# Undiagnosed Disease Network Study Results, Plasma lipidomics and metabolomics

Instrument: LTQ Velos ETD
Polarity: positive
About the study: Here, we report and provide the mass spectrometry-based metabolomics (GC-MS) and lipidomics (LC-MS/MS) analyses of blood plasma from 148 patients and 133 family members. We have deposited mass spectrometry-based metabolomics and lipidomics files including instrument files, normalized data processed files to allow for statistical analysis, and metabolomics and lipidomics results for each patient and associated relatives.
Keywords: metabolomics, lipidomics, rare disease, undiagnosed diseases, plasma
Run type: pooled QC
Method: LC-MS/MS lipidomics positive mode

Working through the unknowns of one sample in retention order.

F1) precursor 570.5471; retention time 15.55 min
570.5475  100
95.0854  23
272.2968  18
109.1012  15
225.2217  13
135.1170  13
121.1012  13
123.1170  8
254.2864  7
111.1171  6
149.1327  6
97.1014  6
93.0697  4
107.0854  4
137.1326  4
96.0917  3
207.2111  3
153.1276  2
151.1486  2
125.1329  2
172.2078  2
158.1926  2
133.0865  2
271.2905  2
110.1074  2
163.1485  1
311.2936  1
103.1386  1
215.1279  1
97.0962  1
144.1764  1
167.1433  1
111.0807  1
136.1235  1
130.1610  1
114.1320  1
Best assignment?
Low-mass fragments fit 163.1485 C12H19+, 153.1276 C10H17O+, 151.1486 C11H19+, 149.1327 C11H17+, 137.1326 C10H17+, 135.1170 C10H15+, 133.0865 C6H13O3+, 125.1329 C9H17+, 123.1170 C9H15+, 121.1012 C9H13+, 111.1171 C8H15+, 109.1012 C8H13+, 107.0854 C8H11+, 97.1014 C7H13+, 95.0854 C7H11+, 93.0697 C7H9+. No formula scored well. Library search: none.

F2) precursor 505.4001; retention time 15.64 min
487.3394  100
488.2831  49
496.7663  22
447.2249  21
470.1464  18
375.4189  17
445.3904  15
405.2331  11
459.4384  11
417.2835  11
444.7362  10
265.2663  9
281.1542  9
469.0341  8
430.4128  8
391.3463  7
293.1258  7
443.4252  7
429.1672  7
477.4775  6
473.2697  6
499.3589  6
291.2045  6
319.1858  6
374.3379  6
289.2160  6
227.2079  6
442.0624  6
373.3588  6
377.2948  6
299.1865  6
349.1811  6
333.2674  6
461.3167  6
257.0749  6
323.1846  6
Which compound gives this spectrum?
Tentative composition C30H53N2O4+. A better scan would help confirm this.

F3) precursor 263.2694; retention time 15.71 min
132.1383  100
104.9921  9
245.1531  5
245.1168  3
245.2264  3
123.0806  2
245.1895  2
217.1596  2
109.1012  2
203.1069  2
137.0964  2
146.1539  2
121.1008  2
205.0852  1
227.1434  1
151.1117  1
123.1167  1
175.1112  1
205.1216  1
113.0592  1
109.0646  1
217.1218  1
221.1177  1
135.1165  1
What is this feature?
Tentative composition C14H35N2O2+. Estimated probability 0.74.
Peak formulas, by exact mass: m/z 132.1383 C7H18NO+

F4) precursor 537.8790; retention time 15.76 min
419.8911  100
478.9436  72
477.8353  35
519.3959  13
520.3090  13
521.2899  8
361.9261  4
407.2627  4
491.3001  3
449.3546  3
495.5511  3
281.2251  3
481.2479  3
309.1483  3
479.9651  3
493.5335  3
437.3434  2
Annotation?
Likely inorganic or metal-containing ion. A better scan would help confirm this. Estimated probability 0.78.

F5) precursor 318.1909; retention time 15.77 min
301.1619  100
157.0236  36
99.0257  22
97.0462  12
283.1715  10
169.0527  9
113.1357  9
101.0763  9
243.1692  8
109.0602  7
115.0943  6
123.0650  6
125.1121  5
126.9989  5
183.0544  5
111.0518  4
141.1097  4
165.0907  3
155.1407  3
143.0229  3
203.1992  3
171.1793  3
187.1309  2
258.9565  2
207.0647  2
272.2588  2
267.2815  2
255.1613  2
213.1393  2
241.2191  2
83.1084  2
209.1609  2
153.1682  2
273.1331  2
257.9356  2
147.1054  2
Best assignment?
Tentative composition C15H28NO6+. A better scan would help confirm this.

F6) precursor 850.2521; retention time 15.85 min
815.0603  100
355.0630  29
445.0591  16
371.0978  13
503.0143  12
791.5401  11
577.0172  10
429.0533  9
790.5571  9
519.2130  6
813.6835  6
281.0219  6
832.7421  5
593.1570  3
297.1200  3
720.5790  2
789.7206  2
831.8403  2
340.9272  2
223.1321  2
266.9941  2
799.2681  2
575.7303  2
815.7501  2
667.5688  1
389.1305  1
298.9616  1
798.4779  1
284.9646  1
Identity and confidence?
Likely siloxane background ion. A better scan would help confirm this. Estimated probability 0.93.

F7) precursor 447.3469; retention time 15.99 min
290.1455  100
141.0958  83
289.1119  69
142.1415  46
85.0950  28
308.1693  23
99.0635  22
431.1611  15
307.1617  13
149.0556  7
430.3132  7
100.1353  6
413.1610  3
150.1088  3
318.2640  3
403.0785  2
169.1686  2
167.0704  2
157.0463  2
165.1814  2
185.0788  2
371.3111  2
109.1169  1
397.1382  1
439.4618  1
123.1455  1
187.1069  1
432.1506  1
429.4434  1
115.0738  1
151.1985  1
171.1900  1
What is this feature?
Tentative composition C28H47O4+. Some main peaks are unassigned, so the spectrum may be mixed.

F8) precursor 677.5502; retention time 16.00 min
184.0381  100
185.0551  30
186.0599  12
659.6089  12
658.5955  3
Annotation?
Tentative composition C37H76N2O6P+. What was isolated is the M+2 isotope of that ion.

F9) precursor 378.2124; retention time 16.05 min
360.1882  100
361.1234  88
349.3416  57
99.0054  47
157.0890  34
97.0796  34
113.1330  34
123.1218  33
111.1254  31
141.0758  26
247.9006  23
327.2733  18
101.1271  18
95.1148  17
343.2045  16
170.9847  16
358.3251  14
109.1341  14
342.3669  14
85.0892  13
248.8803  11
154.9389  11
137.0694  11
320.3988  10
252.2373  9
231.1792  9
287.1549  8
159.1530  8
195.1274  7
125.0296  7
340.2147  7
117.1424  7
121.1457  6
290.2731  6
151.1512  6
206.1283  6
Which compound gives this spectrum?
Tentative composition C17H32NO8+. A better scan would help confirm this. Some main peaks are unassigned, so the spectrum may be mixed.

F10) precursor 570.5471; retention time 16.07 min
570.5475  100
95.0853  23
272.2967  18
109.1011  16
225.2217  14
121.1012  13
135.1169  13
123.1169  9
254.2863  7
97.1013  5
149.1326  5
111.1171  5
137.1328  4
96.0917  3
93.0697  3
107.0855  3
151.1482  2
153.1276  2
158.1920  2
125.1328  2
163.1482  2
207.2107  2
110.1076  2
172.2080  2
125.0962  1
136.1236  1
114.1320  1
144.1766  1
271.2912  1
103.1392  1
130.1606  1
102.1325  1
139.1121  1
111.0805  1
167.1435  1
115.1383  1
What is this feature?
Low-mass fragments fit 163.1482 C12H19+, 153.1276 C10H17O+, 151.1482 C11H19+, 149.1326 C11H17+, 137.1328 C10H17+, 135.1169 C10H15+, 125.1328 C9H17+, 123.1169 C9H15+, 121.1012 C9H13+, 111.1171 C8H15+, 109.1011 C8H13+, 107.0855 C8H11+, 97.1013 C7H13+, 95.0853 C7H11+, 93.0697 C7H9+. No formula scored well. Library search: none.

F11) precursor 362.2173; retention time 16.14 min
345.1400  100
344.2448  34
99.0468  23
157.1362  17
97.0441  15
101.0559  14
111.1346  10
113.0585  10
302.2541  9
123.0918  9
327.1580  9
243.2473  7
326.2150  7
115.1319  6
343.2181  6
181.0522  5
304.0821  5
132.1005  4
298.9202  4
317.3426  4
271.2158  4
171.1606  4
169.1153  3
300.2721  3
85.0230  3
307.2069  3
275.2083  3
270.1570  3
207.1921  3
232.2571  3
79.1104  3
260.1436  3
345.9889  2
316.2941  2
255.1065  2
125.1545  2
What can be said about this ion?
Ion formula C17H32NO7+; adduct and structure open. A better scan would help confirm this.

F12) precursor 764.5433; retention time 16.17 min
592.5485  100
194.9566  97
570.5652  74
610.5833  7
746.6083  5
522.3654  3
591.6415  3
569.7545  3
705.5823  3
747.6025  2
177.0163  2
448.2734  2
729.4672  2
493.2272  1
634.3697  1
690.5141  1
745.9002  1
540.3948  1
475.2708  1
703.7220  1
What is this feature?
Tentative composition C40H79NO10P+. A better scan would help confirm this.

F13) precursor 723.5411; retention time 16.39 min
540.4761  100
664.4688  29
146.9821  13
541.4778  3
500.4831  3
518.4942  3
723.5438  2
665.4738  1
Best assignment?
Tentatively the lipid SM 34:2;O2 (C39H77N2O6P, [M+Na]+). Estimated probability 0.54.
Peak formulas, by exact mass: m/z 723.5438 C39H77N2NaO6P+ precursor; m/z 664.4688 C36H68NNaO6P+ (loss of C3H9N); m/z 146.9821 C2H5NaO4P+

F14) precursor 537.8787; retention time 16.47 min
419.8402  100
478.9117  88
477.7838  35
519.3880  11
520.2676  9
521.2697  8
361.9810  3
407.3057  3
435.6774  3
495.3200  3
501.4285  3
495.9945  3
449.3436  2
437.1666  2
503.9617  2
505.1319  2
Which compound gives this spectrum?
Likely inorganic or metal-containing ion. A better scan would help confirm this. Estimated probability 0.78.

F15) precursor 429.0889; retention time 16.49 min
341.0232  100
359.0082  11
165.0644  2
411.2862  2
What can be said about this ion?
Likely siloxane background ion. A better scan would help confirm this. Estimated probability 0.93.

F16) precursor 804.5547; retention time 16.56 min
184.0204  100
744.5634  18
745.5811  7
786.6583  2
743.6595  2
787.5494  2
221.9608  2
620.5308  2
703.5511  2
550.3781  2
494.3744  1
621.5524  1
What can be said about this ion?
Tentative composition C46H79NO8P+. A better scan would help confirm this.
